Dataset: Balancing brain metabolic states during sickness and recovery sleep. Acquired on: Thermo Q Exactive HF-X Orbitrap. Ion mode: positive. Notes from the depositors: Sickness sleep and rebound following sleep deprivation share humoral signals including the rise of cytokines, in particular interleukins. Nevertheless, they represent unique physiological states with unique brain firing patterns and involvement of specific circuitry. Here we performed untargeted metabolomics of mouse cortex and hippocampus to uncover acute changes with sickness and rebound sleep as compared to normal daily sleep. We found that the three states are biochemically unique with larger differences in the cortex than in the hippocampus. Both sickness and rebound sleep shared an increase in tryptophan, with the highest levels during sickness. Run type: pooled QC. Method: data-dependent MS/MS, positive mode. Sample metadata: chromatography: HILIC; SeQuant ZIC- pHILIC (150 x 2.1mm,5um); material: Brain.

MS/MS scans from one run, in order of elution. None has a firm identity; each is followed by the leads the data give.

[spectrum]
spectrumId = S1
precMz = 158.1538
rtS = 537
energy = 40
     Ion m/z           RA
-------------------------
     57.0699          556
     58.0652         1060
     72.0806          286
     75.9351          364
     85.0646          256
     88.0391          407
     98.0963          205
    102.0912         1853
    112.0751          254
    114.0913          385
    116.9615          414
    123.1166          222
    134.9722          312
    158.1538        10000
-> Ion C9H20NO+, likely [M+H]+ of C9H19NO; structure open.

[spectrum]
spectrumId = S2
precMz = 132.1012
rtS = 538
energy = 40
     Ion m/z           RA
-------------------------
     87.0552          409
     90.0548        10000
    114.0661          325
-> Mass differences fit C3H6 to 90.0548. Fragments with one fitting formula: 90.0548 C3H8NO2+. The spectrum may be mixed.

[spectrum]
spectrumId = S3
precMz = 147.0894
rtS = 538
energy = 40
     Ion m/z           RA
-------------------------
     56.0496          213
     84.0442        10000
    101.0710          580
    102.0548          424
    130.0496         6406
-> Fragments with one fitting formula: 101.0710 C4H9N2O+. The spectrum may be mixed.

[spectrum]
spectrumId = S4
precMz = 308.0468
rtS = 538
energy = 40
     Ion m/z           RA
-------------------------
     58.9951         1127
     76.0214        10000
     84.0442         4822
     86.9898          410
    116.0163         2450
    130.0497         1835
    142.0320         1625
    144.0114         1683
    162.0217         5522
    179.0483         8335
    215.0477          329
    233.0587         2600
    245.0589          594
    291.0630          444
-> Fragments with one fitting formula: 84.0442 C4H6NO+. The spectrum may be mixed.

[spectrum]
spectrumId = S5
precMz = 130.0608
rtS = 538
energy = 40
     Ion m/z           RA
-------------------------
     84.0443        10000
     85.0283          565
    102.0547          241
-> Ion formula C4H8N3O2+; adduct and structure open. The spectrum may be mixed.

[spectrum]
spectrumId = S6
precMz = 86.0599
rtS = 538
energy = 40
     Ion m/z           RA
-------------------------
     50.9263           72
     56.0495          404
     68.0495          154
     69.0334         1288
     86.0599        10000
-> Ion C4H8NO+, likely [M+H]+ of C4H7NO; structure open.
Chance of each structure: 2-Pyrrolidinone, OC1=NCCC1 as [M+H]+ 8%; gamma-Aminobutyric acid, NCCCC(=O)O as [M+H-H2O]+ 7%; not listed 85%

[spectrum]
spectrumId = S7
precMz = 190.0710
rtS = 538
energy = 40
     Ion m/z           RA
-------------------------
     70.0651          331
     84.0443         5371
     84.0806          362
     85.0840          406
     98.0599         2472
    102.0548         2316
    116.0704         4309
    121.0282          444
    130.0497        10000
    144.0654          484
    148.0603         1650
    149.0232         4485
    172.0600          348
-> Likely N-acetyl-dl-glutamic acid, CC(=O)NC(CCC(=O)O)C(=O)O (C7H11NO5, [M+H]+).
Chance of each structure for C7H11NO5 [M+H]+: N-acetyl-dl-glutamic acid, CC(=O)NC(CCC(=O)O)C(=O)O 74%; not listed 26%

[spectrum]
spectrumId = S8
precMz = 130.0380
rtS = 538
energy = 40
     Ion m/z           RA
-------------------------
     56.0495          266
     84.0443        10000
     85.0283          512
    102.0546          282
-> Fragments with one fitting formula: 85.0283 C4H5O2+, 84.0443 C4H6NO+. The spectrum may be mixed.

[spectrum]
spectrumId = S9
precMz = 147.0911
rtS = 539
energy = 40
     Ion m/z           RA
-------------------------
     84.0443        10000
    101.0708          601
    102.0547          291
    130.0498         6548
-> Unknown. The spectrum may be mixed.

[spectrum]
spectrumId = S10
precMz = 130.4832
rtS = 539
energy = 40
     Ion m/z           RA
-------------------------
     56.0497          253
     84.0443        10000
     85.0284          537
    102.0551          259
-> No annotation. The spectrum may be mixed.

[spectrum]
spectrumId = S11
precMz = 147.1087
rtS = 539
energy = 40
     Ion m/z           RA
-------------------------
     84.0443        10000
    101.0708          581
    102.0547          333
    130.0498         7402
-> No confident match or formula. The spectrum may be mixed.

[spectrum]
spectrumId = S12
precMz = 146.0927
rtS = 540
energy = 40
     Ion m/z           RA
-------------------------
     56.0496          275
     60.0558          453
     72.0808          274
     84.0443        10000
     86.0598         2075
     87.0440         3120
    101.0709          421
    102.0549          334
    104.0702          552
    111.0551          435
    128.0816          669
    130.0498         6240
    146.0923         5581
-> Fragments with one fitting formula: 87.0440 C4H7O2+, 86.0598 C4H8NO+, 84.0443 C4H6NO+. The spectrum may be mixed.

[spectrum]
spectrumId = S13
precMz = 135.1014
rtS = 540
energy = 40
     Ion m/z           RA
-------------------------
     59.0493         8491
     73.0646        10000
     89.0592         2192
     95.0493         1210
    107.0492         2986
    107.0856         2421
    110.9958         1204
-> Tentatively 2-(2-Ethoxyethoxy)ethanol, CCOCCOCCO or a related isomer (C6H14O3, [M+H]+).
Chance of each structure for C6H14O3 [M+H]+: 2-(2-Ethoxyethoxy)ethanol, CCOCCOCCO 44%; not listed 56%

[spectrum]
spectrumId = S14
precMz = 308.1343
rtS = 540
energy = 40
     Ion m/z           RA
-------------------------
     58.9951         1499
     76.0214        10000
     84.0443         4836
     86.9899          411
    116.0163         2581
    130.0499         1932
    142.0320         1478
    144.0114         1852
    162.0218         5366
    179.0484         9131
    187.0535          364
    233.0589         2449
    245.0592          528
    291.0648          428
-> Fragments with one fitting formula: 130.0499 C5H8NO3+, 84.0443 C4H6NO+. The spectrum may be mixed.

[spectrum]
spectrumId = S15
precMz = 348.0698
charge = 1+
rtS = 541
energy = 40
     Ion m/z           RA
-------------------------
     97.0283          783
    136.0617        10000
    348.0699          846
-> Likely adenosine 5'-monophosphate, Nc1ncnc2c1ncn2C1OC(COP(=O)(O)O)C(O)C1O (C10H14N5O7P, [M+H]+). Likely class: Purine nucleotides.
Chance of each structure for C10H14N5O7P [M+H]+: adenosine 5'-monophosphate, Nc1ncnc2c1ncn2C1OC(COP(=O)(O)O)C(O)C1O 77%; 2'-Adenylic acid, Nc1ncnc2c1ncn2C1OC(CO)C(O)C1OP(=O)(O)O 4%; 3'-AMP, Nc1ncnc2c1ncn2C1OC(CO)C(OP(=O)(O)O)C1O 3%; not listed 16%

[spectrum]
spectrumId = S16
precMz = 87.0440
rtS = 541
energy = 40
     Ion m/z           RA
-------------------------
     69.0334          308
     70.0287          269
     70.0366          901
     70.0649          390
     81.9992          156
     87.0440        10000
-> Mass differences fit H2O to 69.0334. Fragments with one fitting formula: 69.0334 C4H5O+.

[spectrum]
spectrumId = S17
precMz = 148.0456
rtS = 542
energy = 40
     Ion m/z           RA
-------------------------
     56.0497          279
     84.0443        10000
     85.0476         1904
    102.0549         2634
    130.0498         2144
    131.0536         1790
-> No annotation. The spectrum may be mixed.

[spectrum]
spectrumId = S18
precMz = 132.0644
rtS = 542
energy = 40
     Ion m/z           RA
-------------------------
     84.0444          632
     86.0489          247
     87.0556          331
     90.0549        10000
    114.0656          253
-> Mass differences fit C2H2O to 90.0549. Fragments with one fitting formula: 90.0549 C3H8NO2+, 84.0444 C4H6NO+. The spectrum may be mixed.

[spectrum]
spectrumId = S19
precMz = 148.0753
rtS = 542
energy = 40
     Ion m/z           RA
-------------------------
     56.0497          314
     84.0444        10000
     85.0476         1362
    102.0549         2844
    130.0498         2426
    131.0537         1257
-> Unknown. The spectrum may be mixed.

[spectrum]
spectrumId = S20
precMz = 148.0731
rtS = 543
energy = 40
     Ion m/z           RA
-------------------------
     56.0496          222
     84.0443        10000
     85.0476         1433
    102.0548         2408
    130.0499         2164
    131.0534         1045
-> Fragments with one fitting formula: 102.0548 C4H8NO2+, 84.0443 C4H6NO+. The spectrum may be mixed.

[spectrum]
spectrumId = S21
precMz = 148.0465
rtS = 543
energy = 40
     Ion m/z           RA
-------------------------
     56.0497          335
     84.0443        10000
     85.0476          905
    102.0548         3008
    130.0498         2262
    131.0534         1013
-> Fragments with one fitting formula: 102.0548 C4H8NO2+, 84.0443 C4H6NO+. The spectrum may be mixed.

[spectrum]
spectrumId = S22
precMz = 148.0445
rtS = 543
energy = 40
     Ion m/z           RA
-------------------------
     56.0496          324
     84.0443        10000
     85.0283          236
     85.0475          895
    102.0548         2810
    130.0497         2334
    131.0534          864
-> Fragments with one fitting formula: 102.0548 C4H8NO2+, 84.0443 C4H6NO+. The spectrum may be mixed.

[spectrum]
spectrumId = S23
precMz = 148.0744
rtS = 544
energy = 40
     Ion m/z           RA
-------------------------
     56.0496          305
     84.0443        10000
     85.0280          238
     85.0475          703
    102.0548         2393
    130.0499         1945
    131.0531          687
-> Fragments with one fitting formula: 84.0443 C4H6NO+. The spectrum may be mixed.

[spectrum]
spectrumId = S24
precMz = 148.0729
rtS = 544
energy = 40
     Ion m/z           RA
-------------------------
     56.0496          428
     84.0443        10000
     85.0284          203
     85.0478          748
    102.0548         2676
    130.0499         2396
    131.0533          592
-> Fragments with one fitting formula: 102.0548 C4H8NO2+, 84.0443 C4H6NO+. The spectrum may be mixed.

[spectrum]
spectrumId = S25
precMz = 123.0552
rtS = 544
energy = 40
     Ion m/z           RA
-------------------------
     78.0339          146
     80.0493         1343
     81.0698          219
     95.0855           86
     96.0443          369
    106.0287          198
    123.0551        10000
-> [M+H]+ of C6H6N2O; probably Nicotinamide, NC(=O)c1cccnc1 or a near isomer. Likely class: Pyridines and derivatives.
Chance of each structure for C6H6N2O [M+H]+: Nicotinamide, NC(=O)c1cccnc1 44%; not listed 56%

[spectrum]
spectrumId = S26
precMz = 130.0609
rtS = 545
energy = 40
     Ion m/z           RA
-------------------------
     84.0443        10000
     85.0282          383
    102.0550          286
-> Ion formula C4H8N3O2+; adduct and structure open. The spectrum may be mixed.

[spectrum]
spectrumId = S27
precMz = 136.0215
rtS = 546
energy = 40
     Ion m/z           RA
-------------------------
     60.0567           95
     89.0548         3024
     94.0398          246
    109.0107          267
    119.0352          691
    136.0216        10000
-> Ion formula probably C7H6NS+. A better scan would help confirm this. The spectrum may be mixed.

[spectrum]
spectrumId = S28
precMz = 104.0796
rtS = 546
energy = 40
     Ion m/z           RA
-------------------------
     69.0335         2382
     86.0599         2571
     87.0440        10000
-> Unknown. The spectrum may be mixed.

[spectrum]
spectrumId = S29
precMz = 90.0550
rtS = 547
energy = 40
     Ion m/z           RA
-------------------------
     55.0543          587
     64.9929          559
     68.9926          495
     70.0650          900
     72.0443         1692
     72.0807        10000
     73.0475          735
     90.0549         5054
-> Ion formula C3H8NO2+; adduct and structure open. May be an in-source fragment.
